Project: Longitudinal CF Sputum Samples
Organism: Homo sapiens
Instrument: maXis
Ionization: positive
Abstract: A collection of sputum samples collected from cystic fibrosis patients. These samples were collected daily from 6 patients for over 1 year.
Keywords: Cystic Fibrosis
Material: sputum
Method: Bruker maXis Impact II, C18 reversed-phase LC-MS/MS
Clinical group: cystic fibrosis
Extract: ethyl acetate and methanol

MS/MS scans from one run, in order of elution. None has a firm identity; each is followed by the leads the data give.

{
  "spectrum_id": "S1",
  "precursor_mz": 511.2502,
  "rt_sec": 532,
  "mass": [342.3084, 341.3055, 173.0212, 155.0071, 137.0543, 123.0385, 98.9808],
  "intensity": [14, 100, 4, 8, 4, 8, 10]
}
Formula candidates: C23H44O8PS+, score 0.16. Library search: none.

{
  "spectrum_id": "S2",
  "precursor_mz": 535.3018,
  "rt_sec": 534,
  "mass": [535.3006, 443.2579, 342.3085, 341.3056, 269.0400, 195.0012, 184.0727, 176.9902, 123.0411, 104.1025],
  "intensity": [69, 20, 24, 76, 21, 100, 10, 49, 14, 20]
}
Composition C24H49NaO9P+; not identified further. This ion alone may not settle the call.

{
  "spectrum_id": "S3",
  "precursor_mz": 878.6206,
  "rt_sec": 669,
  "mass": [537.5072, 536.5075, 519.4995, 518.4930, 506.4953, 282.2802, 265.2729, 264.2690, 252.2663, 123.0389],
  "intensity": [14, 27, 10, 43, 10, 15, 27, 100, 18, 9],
  "ion": ["", "", "", "C34H64NO2+", "", "", "", "C18H34N+", "", ""]
}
A weak lead: Hex2Cer 34:1;O3, C46H87NO14, [M+H]+. A better scan would help confirm this.

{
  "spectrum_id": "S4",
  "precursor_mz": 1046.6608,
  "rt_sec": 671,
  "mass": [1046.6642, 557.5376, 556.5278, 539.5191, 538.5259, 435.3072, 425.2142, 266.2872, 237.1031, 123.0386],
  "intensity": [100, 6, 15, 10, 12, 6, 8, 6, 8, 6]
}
Composition C52H97NNaO18+; not identified further. This ion alone may not settle the call.
